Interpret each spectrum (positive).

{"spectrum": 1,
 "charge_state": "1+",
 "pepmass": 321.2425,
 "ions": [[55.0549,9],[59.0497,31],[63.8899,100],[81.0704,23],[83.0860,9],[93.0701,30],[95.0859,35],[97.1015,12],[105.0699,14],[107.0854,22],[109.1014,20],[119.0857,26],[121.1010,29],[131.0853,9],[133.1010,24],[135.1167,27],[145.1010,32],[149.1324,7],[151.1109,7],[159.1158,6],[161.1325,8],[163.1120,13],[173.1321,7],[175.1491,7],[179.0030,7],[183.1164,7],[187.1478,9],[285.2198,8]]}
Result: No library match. No confident formula. Small ions: 173.1321 C13H17+, 163.1120 C11H15O+, 161.1325 C12H17+, 145.1010 C11H13+, 131.0853 C10H11+, 119.0857 C9H11+, 109.1014 C8H13+, 107.0854 C8H11+, 105.0699 C8H9+, 97.1015 C7H13+, 95.0859 C7H11+, 93.0701 C7H9+, 83.0860 C6H11+, 81.0704 C6H9+, 59.0497 C3H7O+, 55.0549 C4H7+. Observed at 3.3 min.

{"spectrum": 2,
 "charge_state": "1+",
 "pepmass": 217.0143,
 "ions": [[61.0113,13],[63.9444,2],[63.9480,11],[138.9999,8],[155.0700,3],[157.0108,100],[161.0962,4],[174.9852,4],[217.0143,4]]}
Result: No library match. No confident formula. Observed at 3.3 min.

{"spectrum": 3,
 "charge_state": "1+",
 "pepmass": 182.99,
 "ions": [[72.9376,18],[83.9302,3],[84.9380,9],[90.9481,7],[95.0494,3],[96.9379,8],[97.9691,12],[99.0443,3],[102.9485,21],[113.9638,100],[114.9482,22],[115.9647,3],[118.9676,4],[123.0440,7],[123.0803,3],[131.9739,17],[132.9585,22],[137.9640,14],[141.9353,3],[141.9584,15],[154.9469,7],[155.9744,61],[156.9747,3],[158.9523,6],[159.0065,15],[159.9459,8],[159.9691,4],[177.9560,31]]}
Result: Reads as inorganic or metal-containing ion. Observed at 3.3 min.

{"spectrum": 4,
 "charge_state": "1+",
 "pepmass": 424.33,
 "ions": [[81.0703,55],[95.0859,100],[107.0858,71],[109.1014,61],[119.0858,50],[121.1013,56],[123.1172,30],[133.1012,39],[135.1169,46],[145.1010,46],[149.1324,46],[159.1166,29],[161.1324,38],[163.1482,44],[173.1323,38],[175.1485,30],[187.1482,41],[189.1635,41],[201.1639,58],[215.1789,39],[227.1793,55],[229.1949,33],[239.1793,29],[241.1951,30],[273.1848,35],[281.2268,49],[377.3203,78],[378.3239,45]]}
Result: Tentative composition C29H43O2+. The selected precursor is its M+1 isotope peak. Observed at 3.2 min.

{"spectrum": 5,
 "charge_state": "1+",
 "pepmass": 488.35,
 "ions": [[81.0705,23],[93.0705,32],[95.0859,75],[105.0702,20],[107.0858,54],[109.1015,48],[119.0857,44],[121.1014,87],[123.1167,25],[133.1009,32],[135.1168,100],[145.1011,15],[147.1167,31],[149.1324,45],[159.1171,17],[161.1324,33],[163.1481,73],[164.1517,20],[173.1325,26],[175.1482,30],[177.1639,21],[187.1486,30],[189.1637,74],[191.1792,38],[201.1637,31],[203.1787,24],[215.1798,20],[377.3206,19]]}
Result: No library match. No confident formula. Small ions: 173.1325 C13H17+, 163.1481 C12H19+, 161.1324 C12H17+, 159.1171 C12H15+, 145.1011 C11H13+, 119.0857 C9H11+, 109.1015 C8H13+, 107.0858 C8H11+, 105.0702 C8H9+, 95.0859 C7H11+, 93.0705 C7H9+, 81.0705 C6H9+. Observed at 3.2 min.

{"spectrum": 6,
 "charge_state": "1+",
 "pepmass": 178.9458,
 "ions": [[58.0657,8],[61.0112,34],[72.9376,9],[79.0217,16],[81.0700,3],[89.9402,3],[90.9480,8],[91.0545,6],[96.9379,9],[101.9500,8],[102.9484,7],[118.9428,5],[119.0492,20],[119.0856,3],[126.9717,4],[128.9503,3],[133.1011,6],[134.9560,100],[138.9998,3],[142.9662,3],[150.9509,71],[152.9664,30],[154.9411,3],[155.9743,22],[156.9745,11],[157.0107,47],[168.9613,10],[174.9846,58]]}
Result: Reads as inorganic or metal-containing ion. Observed at 3.3 min.

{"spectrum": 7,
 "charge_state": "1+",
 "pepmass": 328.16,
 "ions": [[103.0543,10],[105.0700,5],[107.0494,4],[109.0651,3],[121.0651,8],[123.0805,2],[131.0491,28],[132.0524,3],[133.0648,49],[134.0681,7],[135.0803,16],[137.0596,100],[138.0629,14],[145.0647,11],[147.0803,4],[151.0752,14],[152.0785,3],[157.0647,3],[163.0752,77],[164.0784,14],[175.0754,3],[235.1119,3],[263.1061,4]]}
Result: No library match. No confident formula. Small ions: 121.0651 C8H9O+, 103.0543 C8H7+. Observed at 3.2 min.

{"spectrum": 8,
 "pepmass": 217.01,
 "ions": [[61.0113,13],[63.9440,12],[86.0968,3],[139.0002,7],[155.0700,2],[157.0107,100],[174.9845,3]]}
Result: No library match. No confident formula. Observed at 3.3 min.

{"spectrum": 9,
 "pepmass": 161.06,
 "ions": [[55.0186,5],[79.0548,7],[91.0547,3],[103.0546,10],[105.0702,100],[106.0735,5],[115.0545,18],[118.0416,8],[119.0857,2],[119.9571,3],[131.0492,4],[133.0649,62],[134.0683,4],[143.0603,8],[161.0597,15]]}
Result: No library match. No confident formula. Small ions: 115.0545 C9H7+, 105.0702 C8H9+, 103.0546 C8H7+, 79.0548 C6H7+. Observed at 3.2 min.

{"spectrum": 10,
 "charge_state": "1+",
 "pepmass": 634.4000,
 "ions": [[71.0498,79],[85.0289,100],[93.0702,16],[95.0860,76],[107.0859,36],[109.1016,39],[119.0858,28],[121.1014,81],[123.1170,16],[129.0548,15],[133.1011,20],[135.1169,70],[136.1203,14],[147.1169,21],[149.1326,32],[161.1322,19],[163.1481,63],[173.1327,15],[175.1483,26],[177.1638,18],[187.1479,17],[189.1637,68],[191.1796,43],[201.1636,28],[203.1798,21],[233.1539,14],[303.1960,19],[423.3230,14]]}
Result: Tentatively CC1OC(OC2CCC3(C)C(CCC4(C)C3CC=C3C5CC(C)(C)CCC5(C(=O)O)CCC34C(=O)O)C2(C)C)C(O)C(O)C1O or a related isomer (C36H56O9, [M+H]+). The selected precursor is its M+1 isotope peak. Observed at 3.2 min.

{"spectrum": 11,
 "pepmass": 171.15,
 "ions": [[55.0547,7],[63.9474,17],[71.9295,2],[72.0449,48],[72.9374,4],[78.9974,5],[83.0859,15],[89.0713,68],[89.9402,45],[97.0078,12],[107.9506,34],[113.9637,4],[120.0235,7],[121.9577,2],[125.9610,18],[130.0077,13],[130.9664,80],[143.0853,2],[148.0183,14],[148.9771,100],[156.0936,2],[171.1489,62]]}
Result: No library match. No confident formula. Small ions: 89.0713 C3H9N2O+, 83.0859 C6H11+, 72.0449 C3H6NO+, 55.0547 C4H7+. Observed at 3.3 min.

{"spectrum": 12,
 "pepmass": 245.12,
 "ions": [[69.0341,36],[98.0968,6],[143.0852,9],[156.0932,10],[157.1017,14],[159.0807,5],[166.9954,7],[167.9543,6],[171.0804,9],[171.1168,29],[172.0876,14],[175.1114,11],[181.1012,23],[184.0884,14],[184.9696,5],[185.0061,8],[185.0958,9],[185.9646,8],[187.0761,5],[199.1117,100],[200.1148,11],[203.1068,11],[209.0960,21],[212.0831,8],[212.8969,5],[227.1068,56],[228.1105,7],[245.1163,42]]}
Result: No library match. No confident formula. Small ions: 69.0341 C4H5O+. Observed at 3.2 min.

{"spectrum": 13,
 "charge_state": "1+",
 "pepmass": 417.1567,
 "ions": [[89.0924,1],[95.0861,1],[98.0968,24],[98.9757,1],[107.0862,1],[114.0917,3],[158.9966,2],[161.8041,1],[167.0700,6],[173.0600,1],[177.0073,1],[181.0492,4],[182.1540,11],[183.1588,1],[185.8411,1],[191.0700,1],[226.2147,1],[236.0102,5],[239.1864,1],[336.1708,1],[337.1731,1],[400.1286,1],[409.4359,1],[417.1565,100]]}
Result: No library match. No confident formula. Small ions: 114.0917 C6H12NO+, 98.0968 C6H12N+. Observed at 3.2 min.

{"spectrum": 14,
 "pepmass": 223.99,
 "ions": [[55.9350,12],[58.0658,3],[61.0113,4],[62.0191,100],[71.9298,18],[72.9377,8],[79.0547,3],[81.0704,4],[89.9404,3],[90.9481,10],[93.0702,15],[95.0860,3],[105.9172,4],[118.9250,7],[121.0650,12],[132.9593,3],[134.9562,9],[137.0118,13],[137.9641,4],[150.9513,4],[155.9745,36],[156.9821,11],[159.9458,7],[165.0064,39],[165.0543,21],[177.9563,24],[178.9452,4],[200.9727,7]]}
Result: Reads as inorganic or metal-containing ion. A better scan would help confirm this. Observed at 3.2 min.

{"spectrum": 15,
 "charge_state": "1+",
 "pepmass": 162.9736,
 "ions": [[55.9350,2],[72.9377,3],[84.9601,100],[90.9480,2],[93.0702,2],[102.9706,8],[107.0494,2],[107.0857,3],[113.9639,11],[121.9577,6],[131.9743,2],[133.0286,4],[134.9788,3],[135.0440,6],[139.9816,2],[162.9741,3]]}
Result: Reads as inorganic or metal-containing ion. Observed at 3.2 min.

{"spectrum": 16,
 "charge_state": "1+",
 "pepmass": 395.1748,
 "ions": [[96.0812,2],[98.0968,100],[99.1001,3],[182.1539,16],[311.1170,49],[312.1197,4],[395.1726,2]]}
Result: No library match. No confident formula. Small ions: 98.0968 C6H12N+. Observed at 3.2 min.

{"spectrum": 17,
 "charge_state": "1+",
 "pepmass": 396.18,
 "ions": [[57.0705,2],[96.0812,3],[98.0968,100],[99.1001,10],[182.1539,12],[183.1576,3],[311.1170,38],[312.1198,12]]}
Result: Tentatively CC(C)CC(=O)N1CCCC(COc2cccc3c2C(N)=NS(=O)(=O)N3)C1 (C18H26N4O4S, [M+H]+). The selected precursor is its M+1 isotope peak. Observed at 3.2 min.

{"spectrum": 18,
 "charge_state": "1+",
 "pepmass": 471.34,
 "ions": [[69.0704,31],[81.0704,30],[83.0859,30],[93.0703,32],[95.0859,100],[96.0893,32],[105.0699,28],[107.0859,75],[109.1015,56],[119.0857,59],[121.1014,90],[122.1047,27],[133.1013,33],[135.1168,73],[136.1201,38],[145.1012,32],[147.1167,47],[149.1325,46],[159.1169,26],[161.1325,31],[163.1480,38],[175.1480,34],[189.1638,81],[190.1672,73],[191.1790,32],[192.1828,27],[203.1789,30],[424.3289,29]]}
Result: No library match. No confident formula. Small ions: 163.1480 C12H19+, 161.1325 C12H17+, 159.1169 C12H15+, 145.1012 C11H13+, 119.0857 C9H11+, 109.1015 C8H13+, 107.0859 C8H11+, 105.0699 C8H9+, 95.0859 C7H11+, 93.0703 C7H9+, 83.0859 C6H11+, 81.0704 C6H9+, 69.0704 C5H9+. Observed at 3.2 min.

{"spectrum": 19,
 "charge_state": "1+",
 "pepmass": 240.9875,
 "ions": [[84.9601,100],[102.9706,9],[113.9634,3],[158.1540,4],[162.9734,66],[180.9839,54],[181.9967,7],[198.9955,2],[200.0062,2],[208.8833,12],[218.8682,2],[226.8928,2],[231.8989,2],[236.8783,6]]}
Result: Reads as inorganic or metal-containing ion. Observed at 3.2 min.

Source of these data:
Organism: Euphorbiaceae
Mass spectrometer: Q-Exactive Plus
Preparation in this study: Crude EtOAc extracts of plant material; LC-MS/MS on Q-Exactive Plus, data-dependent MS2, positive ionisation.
Extract: ethyl acetate
Material: plant crude extract
Method: Q-Exactive Plus, ddMS2, positive mode
Setting: New Caledonia
Data set: New Caledonian Euphorbiaceae part2
